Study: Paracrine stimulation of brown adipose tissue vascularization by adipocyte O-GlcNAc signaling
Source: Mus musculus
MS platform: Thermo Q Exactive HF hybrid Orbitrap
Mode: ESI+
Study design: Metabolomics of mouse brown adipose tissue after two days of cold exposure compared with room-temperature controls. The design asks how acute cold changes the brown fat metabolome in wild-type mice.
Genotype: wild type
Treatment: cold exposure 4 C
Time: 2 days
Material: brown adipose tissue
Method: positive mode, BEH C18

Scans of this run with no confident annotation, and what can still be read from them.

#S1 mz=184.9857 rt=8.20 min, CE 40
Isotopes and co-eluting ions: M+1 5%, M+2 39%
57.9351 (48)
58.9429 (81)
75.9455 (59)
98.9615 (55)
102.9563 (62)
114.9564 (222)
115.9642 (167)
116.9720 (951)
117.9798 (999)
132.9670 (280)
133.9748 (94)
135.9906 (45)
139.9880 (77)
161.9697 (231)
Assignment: Reads as inorganic or metal-containing ion. Estimated probability 0.80.

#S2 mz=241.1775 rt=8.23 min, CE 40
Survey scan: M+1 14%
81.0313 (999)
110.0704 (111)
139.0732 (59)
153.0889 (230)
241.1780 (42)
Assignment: Candidate ion formulas, none certain: C12H26NaO3+, score 0.18.

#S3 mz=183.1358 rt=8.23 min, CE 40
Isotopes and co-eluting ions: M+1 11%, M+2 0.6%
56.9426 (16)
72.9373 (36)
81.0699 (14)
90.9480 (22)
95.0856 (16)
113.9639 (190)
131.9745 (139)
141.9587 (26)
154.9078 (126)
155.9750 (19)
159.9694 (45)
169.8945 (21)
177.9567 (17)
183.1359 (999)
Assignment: Reads as inorganic or metal-containing ion. Estimated probability 0.80.

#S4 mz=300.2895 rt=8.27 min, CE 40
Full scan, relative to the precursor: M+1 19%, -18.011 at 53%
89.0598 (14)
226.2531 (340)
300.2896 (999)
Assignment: C18H38NO2+; most likely C18H37NO2 as [M+H]+. No structure assigned. Estimated probability 0.70.
Annotated peaks: m/z 226.2531 C15H32N+ loss of C3H6O2 | m/z 300.2896 precursor

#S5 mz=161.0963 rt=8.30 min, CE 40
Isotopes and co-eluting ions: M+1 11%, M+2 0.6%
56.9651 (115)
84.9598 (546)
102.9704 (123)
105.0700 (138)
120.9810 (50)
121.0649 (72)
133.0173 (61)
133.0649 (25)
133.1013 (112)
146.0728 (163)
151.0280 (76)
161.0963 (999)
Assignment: Ion formula probably C11H13O+.

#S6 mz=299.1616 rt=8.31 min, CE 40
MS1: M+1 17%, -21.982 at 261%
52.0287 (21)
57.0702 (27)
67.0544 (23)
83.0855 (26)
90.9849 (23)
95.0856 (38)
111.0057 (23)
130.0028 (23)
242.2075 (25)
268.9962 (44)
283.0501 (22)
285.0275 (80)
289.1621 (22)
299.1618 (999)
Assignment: The ion is C17H24NaO3+. This ion alone may not settle the call.

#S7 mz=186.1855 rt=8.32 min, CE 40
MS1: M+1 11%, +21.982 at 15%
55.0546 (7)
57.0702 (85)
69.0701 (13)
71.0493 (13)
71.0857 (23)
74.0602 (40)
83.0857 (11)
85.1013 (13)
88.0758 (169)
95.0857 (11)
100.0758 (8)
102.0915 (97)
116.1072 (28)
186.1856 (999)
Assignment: [M+H]+ of C11H23NO; probably undecanamide, CCCCCCCCCCC(N)=O or a near isomer. Likely class: Fatty Acyls. Estimated probability 0.73.
Structure candidates for C11H23NO [M+H]+, most likely first: undecanamide, CCCCCCCCCCC(N)=O (73%) | not listed (27%)
Annotated peaks: m/z 55.0546 C4H7+ | m/z 57.0702 C4H9+ | m/z 69.0701 C5H9+ | m/z 71.0493 C4H7O+ | m/z 71.0857 C5H11+ | m/z 74.0602 C3H8NO+ | m/z 83.0857 C6H11+ | m/z 85.1013 C6H13+ | m/z 88.0758 C4H10NO+ loss of C7H14 | m/z 95.0857 C7H11+ loss of C4H13NO | m/z 100.0758 C5H10NO+ loss of C6H14 | m/z 102.0915 C5H12NO+ loss of C6H12 | m/z 116.1072 C6H14NO+ loss of C5H10 | m/z 186.1856 precursor

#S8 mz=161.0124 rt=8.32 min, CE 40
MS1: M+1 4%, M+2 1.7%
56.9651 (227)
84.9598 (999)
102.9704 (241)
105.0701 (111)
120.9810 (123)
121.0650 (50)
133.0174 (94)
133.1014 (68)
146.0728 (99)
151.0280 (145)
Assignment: Likely calcium adduct ion: CaC4H9O4+. Estimated probability 0.79.

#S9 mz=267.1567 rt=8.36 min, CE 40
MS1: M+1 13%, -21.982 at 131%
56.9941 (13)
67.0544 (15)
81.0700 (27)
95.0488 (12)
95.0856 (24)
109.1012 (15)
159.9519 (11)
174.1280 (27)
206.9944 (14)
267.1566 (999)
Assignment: Ion formula probably C13H24NaO4+. Estimated probability 0.62.
Structure candidates for C13H24O4 [M+Na]+, most likely first: Brassylic acid, O=C(O)CCCCCCCCCCCC(=O)O (46%) | not listed (54%)
Annotated peaks: m/z 56.9941 H2NaO2+ | m/z 67.0544 C5H7+ | m/z 81.0700 C6H9+ | m/z 95.0488 C6H7O+ | m/z 95.0856 C7H11+ | m/z 109.1012 C8H13+ | m/z 267.1566 precursor

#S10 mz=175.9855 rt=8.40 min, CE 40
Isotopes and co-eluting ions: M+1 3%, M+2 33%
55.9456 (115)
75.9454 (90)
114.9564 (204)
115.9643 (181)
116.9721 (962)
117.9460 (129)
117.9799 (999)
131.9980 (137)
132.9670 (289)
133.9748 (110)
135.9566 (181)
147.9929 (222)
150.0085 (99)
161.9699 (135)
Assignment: Reads as inorganic or metal-containing ion. Estimated probability 0.80.

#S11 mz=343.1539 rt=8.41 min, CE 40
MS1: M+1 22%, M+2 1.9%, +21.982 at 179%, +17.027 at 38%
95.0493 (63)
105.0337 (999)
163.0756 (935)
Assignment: [M+H]+ of C20H22O5; best candidate, uncertain: Di(propylene glycol) dibenzoate, CC(COCC(C)OC(=O)c1ccccc1)OC(=O)c1ccccc1. Likely class: Benzene and substituted derivatives. Estimated probability 0.52.
Structure candidates for C20H22O5 [M+H]+, most likely first: Di(propylene glycol) dibenzoate, CC(COCC(C)OC(=O)c1ccccc1)OC(=O)c1ccccc1 (52%) | 2-(2-benzoyloxypropoxy)propyl benzoate, CC(COC(=O)c1ccccc1)OCC(C)OC(=O)c1ccccc1 (22%) | 3-(3-benzoyloxypropoxy)propyl benzoate, O=C(OCCCOCCCOC(=O)c1ccccc1)c1ccccc1 (12%) | 2-(1-benzoyloxypropan-2-yloxy)propyl benzoate, CC(COC(=O)c1ccccc1)OC(C)COC(=O)c1ccccc1 (6%) | not listed (8%)
Annotated peaks: m/z 95.0493 C6H7O+ | m/z 105.0337 C7H5O+ | m/z 163.0756 C10H11O2+

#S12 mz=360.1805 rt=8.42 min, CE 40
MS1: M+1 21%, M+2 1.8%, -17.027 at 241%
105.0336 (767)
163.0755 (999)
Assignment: Ion formula probably C20H26NO5+. Likely class: Benzene and substituted derivatives. Estimated probability 0.81.
Structure candidates for C20H22O5 [M+NH4]+, most likely first: Di(propylene glycol) dibenzoate, CC(COCC(C)OC(=O)c1ccccc1)OC(=O)c1ccccc1 (30%) | 2-(2-benzoyloxypropoxy)propyl benzoate, CC(COC(=O)c1ccccc1)OCC(C)OC(=O)c1ccccc1 (21%) | 2-(1-benzoyloxypropan-2-yloxy)propyl benzoate, CC(COC(=O)c1ccccc1)OC(C)COC(=O)c1ccccc1 (7%) | 3-(3-benzoyloxypropoxy)propyl benzoate, O=C(OCCCOCCCOC(=O)c1ccccc1)c1ccccc1 (6%) | not listed (36%)
Annotated peaks: m/z 105.0336 C7H5O+ | m/z 163.0755 C10H11O2+

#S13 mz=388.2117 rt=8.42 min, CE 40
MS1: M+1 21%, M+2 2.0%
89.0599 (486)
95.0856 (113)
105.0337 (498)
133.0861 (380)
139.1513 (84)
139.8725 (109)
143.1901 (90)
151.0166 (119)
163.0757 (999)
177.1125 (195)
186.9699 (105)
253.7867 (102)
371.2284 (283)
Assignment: Ion formula probably C22H30NO5+. Estimated probability 0.71.
Annotated peaks: m/z 95.0856 C7H11+ | m/z 105.0337 C7H5O+ | m/z 163.0757 C10H11O2+

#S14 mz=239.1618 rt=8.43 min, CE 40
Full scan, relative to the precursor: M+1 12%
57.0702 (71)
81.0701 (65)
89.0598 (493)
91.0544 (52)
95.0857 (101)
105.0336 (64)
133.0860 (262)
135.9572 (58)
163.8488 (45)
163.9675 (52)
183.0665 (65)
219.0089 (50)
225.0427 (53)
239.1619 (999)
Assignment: Ion formula probably C12H24NaO3+. This spectrum alone may not be enough to confirm it. Estimated probability 0.60.
Annotated peaks: m/z 57.0702 C4H9+ | m/z 81.0701 C6H9+ | m/z 91.0544 C7H7+ | m/z 95.0857 C7H11+ | m/z 239.1619 precursor

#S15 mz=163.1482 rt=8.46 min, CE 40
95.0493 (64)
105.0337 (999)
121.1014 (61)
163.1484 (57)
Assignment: Ion formula probably C12H19+. Much of the strong signal is not assigned to this ion. The spectrum may be mixed.
